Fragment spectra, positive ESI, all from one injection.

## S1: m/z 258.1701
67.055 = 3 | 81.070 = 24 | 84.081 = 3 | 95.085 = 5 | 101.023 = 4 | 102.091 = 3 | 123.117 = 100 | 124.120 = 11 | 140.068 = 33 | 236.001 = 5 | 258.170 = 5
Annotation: Likely formula C13H20O4 ([M+NH4]+, ion C13H24NO4+). tR 1.9 min.
Assigned peaks: 81.070: C6H9+; 95.085: C7H11+; 123.117: C9H15+; 258.170: precursor

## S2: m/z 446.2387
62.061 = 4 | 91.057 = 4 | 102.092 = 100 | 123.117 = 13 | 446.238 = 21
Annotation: Best ion formula, uncertain: C21H36NO9+. tR 1.8 min.
Assigned peaks: 102.092: C5H12NO+; 123.117: C9H15+; 446.238: precursor
Candidates for C21H35NO9 [M+H]+, with the chance of each: 21% CC1(C)CC(OC(=O)CCC(=O)OCCOC(=O)CCC(=O)O)CC(C)(C)N1CCO (in silico); 79% not listed

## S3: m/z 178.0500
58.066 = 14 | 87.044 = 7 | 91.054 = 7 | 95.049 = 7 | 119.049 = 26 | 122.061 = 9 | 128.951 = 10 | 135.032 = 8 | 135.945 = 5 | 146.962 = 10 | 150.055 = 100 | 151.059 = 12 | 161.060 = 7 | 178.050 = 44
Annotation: Likely formula C9H7NO3 ([M+H]+, ion C9H8NO3+). tR 2.0 min.
Assigned peaks: 91.054: C7H7+ (C2HNO3 lost); 95.049: C6H7O+ (C3HNO2 lost); 119.049: C8H7O+ (CHNO2 lost); 122.061: C7H8NO+ (C2O2 lost); 150.055: C8H8NO2+ (CO lost); 178.050: precursor

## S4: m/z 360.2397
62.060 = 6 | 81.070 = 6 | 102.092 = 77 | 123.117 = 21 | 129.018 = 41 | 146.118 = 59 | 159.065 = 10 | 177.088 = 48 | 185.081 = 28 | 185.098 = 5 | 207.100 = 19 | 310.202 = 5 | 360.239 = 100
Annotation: Likely formula C18H33NO6 ([M+H]+, ion C18H34NO6+). A better scan would help confirm this. tR 1.8 min.
Assigned peaks: 62.060: C2H8NO+; 81.070: C6H9+; 102.092: C5H12NO+; 123.117: C9H15+; 129.018: C5H5O4+; 146.118: C7H16NO2+; 159.065: C7H11O4+; 185.081: C9H13O4+; 310.202: C17H28NO4+ (CH6O2 lost); 360.239: precursor

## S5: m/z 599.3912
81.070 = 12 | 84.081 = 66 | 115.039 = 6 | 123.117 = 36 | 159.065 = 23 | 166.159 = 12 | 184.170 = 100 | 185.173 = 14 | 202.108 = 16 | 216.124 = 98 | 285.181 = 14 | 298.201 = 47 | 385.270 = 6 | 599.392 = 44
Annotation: Best ion formula, uncertain: C31H55N2O9+. tR 1.9 min.
Assigned peaks: 81.070: C6H9+; 84.081: C5H10N+; 115.039: C5H7O3+; 123.117: C9H15+; 159.065: C7H11O4+; 166.159: C11H20N+; 184.170: C11H22NO+; 202.108: C9H16NO4+; 216.124: C10H18NO4+; 285.181: C14H25N2O4+; 298.201: C16H28NO4+; 385.270: C20H37N2O5+; 599.392: precursor

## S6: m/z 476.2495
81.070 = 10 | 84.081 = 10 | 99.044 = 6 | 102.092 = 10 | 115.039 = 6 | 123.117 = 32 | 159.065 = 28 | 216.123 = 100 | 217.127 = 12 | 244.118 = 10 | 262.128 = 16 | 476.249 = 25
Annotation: Formula candidates: C22H38NO10+ (83% of fragment height). If C22H38NO10+: main product ions: 262.128 C11H20NO6+, 244.118 C11H18NO5+, 216.123 C10H18NO4+, 159.065 C7H11O4+, 123.117 C9H15+, 115.039 C5H7O3+, 99.044 C5H7O2+, 81.070 C6H9+. tR 1.8 min.

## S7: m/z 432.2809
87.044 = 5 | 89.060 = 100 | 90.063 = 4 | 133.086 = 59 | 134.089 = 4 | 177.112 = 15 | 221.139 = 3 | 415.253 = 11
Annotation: [M+NH4]+ of C18H38O10, probably Nonaethylene glycol, OCCOCCOCCOCCOCCOCCOCCOCCOCCO. tR 1.9 min.
Assigned peaks: 87.044: C4H7O2+; 89.060: C4H9O2+ (*CCOCCO); 133.086: C6H13O3+ (*CCOCCOCCO); 177.112: C8H17O4+ (*CCOCCOCCOCCO); 415.253: C18H39O10+ (NH3 lost)
Candidates for C18H38O10 [M+NH4]+, with the chance of each: 88% Nonaethylene glycol, OCCOCCOCCOCCOCCOCCOCCOCCOCCO; 12% not listed

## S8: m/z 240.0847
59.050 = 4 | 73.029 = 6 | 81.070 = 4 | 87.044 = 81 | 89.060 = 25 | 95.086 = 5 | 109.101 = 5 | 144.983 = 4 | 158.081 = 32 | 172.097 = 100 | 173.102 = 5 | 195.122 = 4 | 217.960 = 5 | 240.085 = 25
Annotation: Likely formula C9H15NO5 ([M+Na]+, ion C9H15NNaO5+). This ion alone may not settle the call. tR 1.9 min.
Assigned peaks: 59.050: C3H7O+; 73.029: C3H5O2+; 81.070: C6H9+; 87.044: C4H7O2+; 89.060: C4H9O2+; 95.086: C7H11+; 109.101: C8H13+; 158.081: C7H12NO3+ (C2H3NaO2 lost); 172.097: C8H14NO3+ (CHNaO2 lost); 240.085: precursor

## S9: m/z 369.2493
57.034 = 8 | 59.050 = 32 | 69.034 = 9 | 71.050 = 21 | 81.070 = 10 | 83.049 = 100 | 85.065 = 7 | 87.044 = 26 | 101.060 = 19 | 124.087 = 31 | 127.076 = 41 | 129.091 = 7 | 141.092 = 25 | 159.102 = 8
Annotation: Best ion formula, uncertain: C17H37O8+. tR 2.0 min.
Assigned peaks: 57.034: C3H5O+; 59.050: C3H7O+; 69.034: C4H5O+; 71.050: C4H7O+; 81.070: C6H9+; 83.049: C5H7O+; 85.065: C5H9O+; 87.044: C4H7O2+; 101.060: C5H9O2+; 127.076: C7H11O2+; 129.091: C7H13O2+; 141.092: C8H13O2+; 159.102: C8H15O3+
Candidates for C17H36O8 [M+H]+, with the chance of each: 13% OCCCOCC(COCCCO)(COCCCO)COCCCO; 13% pentaerythritol propoxylate (5/4 PO/OH), CC(O)COCC(COCC(C)O)(COCC(C)O)COCC(C)O; 74% not listed

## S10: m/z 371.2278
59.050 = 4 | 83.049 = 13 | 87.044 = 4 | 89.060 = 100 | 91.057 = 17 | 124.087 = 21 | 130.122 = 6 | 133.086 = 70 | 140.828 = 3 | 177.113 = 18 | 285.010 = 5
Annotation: [M+H]+ of C16H34O9, probably Octaethylene glycol, OCCOCCOCCOCCOCCOCCOCCOCCO. Class: Organooxygen compounds. tR 1.8 min.
Assigned peaks: 83.049: C5H7O+; 87.044: C4H7O2+; 89.060: C4H9O2+ (*CCOCCO); 133.086: C6H13O3+ (*CCOCCOCCO); 177.113: C8H17O4+ (*CCOCCOCCOCCO)
Candidates for C16H34O9 [M+H]+, with the chance of each: 89% Octaethylene glycol, OCCOCCOCCOCCOCCOCCOCCOCCO; 11% not listed

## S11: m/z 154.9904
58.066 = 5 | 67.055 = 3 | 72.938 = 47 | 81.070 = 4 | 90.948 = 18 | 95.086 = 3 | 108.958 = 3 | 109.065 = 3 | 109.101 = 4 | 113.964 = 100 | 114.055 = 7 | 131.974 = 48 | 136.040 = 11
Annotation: Likely inorganic or metal-containing ion. tR 1.8 min.

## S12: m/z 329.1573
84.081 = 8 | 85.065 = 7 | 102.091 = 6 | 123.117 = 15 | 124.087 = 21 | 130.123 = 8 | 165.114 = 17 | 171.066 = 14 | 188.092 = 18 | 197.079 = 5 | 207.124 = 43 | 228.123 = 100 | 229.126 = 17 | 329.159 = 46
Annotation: Best ion formula, uncertain: C14H26NaO7+. This ion alone may not settle the call. tR 1.8 min.

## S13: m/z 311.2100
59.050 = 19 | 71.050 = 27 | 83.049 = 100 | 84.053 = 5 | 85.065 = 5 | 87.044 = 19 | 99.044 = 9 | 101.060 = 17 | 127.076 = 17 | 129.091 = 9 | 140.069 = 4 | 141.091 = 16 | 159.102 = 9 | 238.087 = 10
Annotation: By mass alone: 99.044 C5H7O2+, 87.044 C4H7O2+, 83.049 C5H7O+, 71.050 C4H7O+, 59.050 C3H7O+. tR 1.9 min.

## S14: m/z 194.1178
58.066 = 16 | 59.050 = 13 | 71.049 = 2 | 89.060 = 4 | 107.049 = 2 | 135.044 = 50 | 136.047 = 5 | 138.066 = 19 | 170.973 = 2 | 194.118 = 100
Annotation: Tentatively (4-carboxyphenyl)methyl-trimethylazanium, C[N+](C)(C)Cc1ccc(C(=O)O)cc1 or a related isomer (C11H16NO2, [M]+). tR 1.8 min.
Assigned peaks: 58.066: C3H8N+; 59.050: C3H7O+; 107.049: C7H7O+ (C4H9NO lost); 135.044: C8H7O2+ (C3H9N lost); 194.118: precursor
Candidates for C11H16NO2 [M]+, with the chance of each: 37% (4-carboxyphenyl)methyl-trimethylazanium, C[N+](C)(C)Cc1ccc(C(=O)O)cc1; 6% (3-carboxyphenyl)methyl-trimethylazanium, C[N+](C)(C)Cc1cccc(C(=O)O)c1; 57% not listed

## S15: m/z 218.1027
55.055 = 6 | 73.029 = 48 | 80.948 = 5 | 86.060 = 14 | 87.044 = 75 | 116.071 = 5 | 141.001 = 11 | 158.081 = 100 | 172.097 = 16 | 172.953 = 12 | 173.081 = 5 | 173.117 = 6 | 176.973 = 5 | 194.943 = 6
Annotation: Likely formula C9H15NO5 ([M+H]+, ion C9H16NO5+). Class: Carboxylic acids and derivatives. tR 1.9 min.
Assigned peaks: 55.055: C4H7+; 73.029: C3H5O2+; 86.060: C4H8NO+; 87.044: C4H7O2+; 116.071: C5H10NO2+; 158.081: C7H12NO3+ (C2H4O2 lost); 172.097: C8H14NO3+ (CH2O2 lost); 173.081: C8H13O4+ (CH3NO lost)

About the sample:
Mass spectrometer: Q Exactive
Run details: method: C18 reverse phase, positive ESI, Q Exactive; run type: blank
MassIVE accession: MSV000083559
